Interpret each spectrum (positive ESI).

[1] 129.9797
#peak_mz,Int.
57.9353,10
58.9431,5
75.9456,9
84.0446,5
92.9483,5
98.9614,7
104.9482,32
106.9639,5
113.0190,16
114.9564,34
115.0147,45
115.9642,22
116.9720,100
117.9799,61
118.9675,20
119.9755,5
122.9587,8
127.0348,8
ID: Likely inorganic or metal-containing ion.

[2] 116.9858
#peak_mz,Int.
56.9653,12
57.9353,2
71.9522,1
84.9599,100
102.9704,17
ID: Likely inorganic or metal-containing ion.

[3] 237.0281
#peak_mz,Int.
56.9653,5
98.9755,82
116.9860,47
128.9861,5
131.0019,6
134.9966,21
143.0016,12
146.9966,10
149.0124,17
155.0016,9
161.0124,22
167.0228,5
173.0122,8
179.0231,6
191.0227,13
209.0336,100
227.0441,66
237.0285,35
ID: Reads as calcium adduct ion (CaC6H13O7+).

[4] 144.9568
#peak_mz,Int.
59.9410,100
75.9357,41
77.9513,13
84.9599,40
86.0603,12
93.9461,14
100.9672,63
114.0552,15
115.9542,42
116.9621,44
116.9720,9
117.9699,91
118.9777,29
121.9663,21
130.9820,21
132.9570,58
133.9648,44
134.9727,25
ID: Likely inorganic or metal-containing ion.

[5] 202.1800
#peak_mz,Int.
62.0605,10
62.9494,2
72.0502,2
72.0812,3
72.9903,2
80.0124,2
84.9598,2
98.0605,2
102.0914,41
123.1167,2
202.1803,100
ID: Likely 4-Hydroxy-1-(2-hydroxyethyl)-2,2,6,6-tetramethylpiperidine, CC1(C)CC(O)CC(C)(C)N1CCO (C11H23NO2, [M+H]+). Class: Piperidines.
Assigned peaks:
62.0605 = C2H8NO+
72.0812 = C4H10N+
98.0605 = C5H8NO+
102.0914 = C5H12NO+
123.1167 = C9H15+
202.1803 = C11H24NO2+ (precursor)
Chance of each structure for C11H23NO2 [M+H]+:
76% 4-Hydroxy-1-(2-hydroxyethyl)-2,2,6,6-tetramethylpiperidine, CC1(C)CC(O)CC(C)(C)N1CCO
4% 1-(2-hydroxyethyl)-2,2,5,6-tetramethylpiperidin-4-ol, CC1C(O)CC(C)(C)N(CCO)C1C
4% 1-(2-hydroxyethyl)-2,2,5,5-tetramethylpiperidin-4-ol, CC1(C)CN(CCO)C(C)(C)CC1O
16% something else

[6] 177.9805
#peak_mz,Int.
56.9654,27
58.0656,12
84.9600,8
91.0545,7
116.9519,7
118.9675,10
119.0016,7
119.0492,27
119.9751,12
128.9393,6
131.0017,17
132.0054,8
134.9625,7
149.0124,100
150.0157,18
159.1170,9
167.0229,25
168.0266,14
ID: Reads as iron adduct ion (FeC4H7N2ONa+).

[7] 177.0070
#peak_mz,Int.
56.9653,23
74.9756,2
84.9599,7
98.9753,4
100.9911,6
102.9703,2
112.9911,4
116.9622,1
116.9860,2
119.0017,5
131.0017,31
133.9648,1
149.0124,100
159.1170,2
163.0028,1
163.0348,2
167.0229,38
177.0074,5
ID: Reads as calcium adduct ion (CaC4H9O5+).

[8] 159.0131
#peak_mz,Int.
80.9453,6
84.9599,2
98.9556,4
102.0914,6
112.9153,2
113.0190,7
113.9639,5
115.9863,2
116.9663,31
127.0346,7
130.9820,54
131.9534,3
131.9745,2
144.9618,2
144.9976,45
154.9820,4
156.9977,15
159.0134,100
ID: Likely inorganic or metal-containing ion.

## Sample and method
Instrument: Q Exactive
Run type: standard
Method: Q Exactive, positive mode
Material: chemical standard
Dataset: MSMS-Chooser Methods - Q Exactive
Accession: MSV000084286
